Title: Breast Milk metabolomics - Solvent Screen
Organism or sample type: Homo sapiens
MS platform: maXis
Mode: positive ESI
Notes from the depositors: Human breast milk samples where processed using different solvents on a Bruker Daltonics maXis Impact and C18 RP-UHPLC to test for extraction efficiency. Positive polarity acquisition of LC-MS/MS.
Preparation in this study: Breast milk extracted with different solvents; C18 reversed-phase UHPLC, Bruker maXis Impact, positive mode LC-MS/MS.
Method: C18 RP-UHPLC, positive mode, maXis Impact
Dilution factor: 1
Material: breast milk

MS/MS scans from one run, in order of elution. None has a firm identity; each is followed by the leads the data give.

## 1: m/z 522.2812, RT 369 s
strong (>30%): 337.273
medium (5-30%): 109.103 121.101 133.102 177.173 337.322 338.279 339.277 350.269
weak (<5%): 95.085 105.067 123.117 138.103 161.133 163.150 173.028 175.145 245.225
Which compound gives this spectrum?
A weak lead: LPS 18:2, C24H44NO9P, [M+H]+.
Peak assignments: 350.269 C21H36NO3+; 337.273 C21H37O3+; 245.225 C18H29+; 161.133 C12H17+; 133.102 C10H13+; 123.117 C9H15+; 121.101 C9H13+; 95.085 C7H11+

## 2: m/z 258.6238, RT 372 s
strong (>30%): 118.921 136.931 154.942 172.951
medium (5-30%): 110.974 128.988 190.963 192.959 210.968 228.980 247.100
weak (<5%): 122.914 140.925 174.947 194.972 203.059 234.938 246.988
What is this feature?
Likely inorganic or metal-containing ion.

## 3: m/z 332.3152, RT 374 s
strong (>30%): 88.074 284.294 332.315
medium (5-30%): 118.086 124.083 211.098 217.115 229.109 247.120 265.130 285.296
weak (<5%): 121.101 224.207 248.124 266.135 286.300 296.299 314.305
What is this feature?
Best ion formula, uncertain: C19H42NO3+. A better scan would help confirm this.
Peak assignments: 332.315 C19H42NO3+ precursor; 314.305 C19H40NO2+; 284.294 C18H38NO+; 121.101 C9H13+; 118.086 C5H12NO2+; 88.074 C4H10NO+

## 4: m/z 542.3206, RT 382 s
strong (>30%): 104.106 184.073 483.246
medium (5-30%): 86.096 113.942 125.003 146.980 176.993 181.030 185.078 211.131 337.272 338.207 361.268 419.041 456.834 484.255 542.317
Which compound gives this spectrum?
A weak lead: LPC 20:5, C28H48NO7P, [M+H]+.
Peak assignments: 542.317 C28H49NO7P+ precursor; 483.246 C25H40O7P+; 338.207 C15H33NO5P+; 337.272 C21H37O3+; 211.131 C12H19O3+; 184.073 C5H15NO4P+; 176.993 C5H6O5P+; 104.106 C5H14NO+; 86.096 C5H12N+

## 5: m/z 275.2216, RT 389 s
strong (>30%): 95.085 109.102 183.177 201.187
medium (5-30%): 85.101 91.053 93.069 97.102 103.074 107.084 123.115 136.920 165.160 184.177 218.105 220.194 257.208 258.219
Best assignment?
Likely the lipid MG 12:0 (C15H30O4, [M+H]+).
Peak assignments: 257.208 C15H29O3+; 109.102 C8H13+; 107.084 C8H11+; 103.074 C5H11O2+; 97.102 C7H13+; 95.085 C7H11+; 93.069 C7H9+; 91.053 C7H7+; 85.101 C6H13+

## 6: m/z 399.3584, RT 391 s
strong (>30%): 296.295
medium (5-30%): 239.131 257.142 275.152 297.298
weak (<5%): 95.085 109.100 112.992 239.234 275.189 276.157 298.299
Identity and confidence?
Likely pendecamaine, CCCCCCCCCCCCCCCC(=O)NCCC[N+](C)(C)CC(=O)[O-] or a close isomer (C23H46N2O3, [M+H]+). Class: Carboxylic acids and derivatives.
Peak assignments: 296.295 C19H38NO+
Candidates for C23H46N2O3 [M+H]+, with the chance of each: pendecamaine, CCCCCCCCCCCCCCCC(=O)NCCC[N+](C)(C)CC(=O)[O-] 0.73; other 0.27

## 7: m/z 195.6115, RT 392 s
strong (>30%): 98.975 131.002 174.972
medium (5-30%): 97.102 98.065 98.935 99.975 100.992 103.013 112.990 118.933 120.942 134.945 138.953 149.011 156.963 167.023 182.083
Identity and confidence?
No formula scored well. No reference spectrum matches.

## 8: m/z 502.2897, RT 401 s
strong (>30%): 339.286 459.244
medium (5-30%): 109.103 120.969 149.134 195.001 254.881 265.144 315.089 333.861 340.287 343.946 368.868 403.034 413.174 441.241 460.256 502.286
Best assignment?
A weak lead: LPE 18:1, C23H46NO7P, [M+Na]+.
Peak assignments: 502.286 C23H46NNaO7P+ precursor; 459.244 C21H41NaO7P+; 441.241 C21H39NaO6P+; 265.144 C15H21O4+; 195.001 C3H9NaO6P+; 120.969 C2H2O4P+

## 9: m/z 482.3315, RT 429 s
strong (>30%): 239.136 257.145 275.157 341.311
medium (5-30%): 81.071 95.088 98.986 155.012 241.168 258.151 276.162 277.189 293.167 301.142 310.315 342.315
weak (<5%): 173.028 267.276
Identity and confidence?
Mass differences fit C2H8NO4P to 341.311. Low-mass fragments fit 81.071 C6H9+. No formula scored well. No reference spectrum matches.

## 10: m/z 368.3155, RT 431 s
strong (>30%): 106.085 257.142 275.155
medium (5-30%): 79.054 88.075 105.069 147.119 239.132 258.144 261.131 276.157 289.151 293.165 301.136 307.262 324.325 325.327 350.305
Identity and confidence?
A weak lead: FA 18:2 amide of diethanolamine, C22H41NO3, [M+H]+. Much of the strong signal is not assigned to this ion.

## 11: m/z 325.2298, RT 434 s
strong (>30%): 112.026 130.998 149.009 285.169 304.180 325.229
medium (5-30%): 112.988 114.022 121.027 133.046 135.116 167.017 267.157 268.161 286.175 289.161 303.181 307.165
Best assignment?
No formula scored well. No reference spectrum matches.

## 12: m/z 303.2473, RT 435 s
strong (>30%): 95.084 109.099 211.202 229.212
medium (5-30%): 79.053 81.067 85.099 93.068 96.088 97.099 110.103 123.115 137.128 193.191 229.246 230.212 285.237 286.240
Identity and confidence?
Mass differences fit H2O to 285.237. No formula scored well. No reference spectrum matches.

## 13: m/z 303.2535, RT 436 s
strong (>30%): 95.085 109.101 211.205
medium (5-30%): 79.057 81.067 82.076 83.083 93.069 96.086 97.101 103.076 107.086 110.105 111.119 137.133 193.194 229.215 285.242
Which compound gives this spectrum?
C17H35O4+; most likely C17H34O4 as [M+H]+. No structure assigned. Class: Glycerolipids.
Peak assignments: 285.242 C17H33O3+; 229.215 C14H29O2+; 211.205 C14H27O+; 193.194 C14H25+; 137.133 C10H17+; 109.101 C8H13+; 107.086 C8H11+; 103.076 C5H11O2+; 97.101 C7H13+; 95.085 C7H11+; 93.069 C7H9+

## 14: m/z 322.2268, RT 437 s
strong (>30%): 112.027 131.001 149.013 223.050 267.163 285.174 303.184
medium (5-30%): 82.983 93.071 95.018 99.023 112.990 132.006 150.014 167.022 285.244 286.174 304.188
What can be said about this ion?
Low-mass fragments fit 93.071 C7H9+. No formula scored well. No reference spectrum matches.

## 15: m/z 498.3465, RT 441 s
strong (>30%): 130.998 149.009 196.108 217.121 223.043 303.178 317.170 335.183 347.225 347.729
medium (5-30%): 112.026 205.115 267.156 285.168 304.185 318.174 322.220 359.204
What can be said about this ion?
No formula scored well. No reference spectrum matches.

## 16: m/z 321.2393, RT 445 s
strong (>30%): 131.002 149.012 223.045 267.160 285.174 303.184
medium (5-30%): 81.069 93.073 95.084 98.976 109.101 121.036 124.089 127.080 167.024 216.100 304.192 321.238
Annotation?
Low-mass fragments fit 109.101 C8H13+. No formula scored well. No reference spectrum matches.

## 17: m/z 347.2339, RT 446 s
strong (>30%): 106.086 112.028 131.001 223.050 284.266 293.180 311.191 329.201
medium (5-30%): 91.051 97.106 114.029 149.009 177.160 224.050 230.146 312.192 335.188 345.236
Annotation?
Low-mass fragments fit 106.086 C4H12NO2+. No formula scored well. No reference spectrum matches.

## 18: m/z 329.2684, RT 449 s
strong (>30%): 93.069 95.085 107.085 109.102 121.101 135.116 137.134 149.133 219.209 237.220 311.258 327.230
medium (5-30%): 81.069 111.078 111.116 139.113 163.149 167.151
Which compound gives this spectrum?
C19H37O4+; most likely C19H36O4 as [M+H]+. No structure assigned. Class: Glycerolipids.
Peak assignments: 311.258 C19H35O3+; 237.220 C16H29O+; 219.209 C16H27+; 163.149 C12H19+; 149.133 C11H17+; 139.113 C9H15O+; 137.134 C10H17+; 135.116 C10H15+; 121.101 C9H13+; 111.116 C8H15+; 109.102 C8H13+; 107.085 C8H11+; 95.085 C7H11+; 93.069 C7H9+; 81.069 C6H9+

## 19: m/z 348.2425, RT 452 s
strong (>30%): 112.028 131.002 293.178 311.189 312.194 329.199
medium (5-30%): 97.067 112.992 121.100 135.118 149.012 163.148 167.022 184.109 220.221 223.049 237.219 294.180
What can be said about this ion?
Low-mass fragments fit 163.148 C12H19+, 135.118 C10H15+. No formula scored well. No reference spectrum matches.

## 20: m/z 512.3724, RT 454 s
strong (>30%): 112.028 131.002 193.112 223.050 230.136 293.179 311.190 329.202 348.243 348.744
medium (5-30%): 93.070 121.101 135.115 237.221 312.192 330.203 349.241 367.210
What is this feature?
Low-mass fragments fit 93.070 C7H9+. No formula scored well. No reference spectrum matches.

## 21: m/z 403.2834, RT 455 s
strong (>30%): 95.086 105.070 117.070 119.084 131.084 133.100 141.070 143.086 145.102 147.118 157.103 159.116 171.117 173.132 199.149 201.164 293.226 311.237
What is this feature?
Best ion formula, uncertain: C25H39O4+.
Peak assignments: 311.237 C22H31O+; 293.226 C22H29+; 201.164 C15H21+; 199.149 C15H19+; 173.132 C13H17+; 171.117 C13H15+; 159.116 C12H15+; 147.118 C11H15+; 145.102 C11H13+; 143.086 C11H11+; 141.070 C11H9+; 133.100 C10H13+; 131.084 C10H11+; 119.084 C9H11+; 117.070 C9H9+; 105.070 C8H9+; 95.086 C7H11+

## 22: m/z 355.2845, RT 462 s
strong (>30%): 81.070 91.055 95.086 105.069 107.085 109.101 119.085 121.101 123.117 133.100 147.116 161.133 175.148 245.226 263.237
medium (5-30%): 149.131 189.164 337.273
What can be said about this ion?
C21H39O4+; most likely C21H38O4 as [M+H]+. No structure assigned.
Peak assignments: 337.273 C21H37O3+; 263.237 C18H31O+; 245.226 C18H29+; 189.164 C14H21+; 175.148 C13H19+; 161.133 C12H17+; 149.131 C11H17+; 147.116 C11H15+; 133.100 C10H13+; 123.117 C9H15+; 121.101 C9H13+; 119.085 C9H11+; 109.101 C8H13+; 107.085 C8H11+; 105.069 C8H9+; 95.086 C7H11+; 91.055 C7H7+; 81.070 C6H9+

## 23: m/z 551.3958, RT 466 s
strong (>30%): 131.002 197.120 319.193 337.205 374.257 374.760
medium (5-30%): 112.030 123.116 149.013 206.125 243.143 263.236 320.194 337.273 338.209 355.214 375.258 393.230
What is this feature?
No formula scored well. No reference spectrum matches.

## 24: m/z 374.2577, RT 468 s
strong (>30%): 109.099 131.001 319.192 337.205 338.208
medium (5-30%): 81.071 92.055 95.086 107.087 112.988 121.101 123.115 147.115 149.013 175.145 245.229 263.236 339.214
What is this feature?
Low-mass fragments fit 121.101 C9H13+, 107.087 C8H11+, 95.086 C7H11+, 81.071 C6H9+. No formula scored well. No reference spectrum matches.

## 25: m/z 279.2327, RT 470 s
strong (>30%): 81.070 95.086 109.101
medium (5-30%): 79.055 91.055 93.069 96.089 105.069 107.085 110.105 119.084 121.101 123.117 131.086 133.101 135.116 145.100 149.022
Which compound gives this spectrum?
Likely the lipid FA 18:3 (C18H30O2, [M+H]+).
Peak assignments: 145.100 C11H13+; 135.116 C10H15+; 133.101 C10H13+; 131.086 C10H11+; 123.117 C9H15+; 121.101 C9H13+; 119.084 C9H11+; 109.101 C8H13+; 107.085 C8H11+; 105.069 C8H9+; 95.086 C7H11+; 93.069 C7H9+; 91.055 C7H7+; 81.070 C6H9+; 79.055 C6H7+
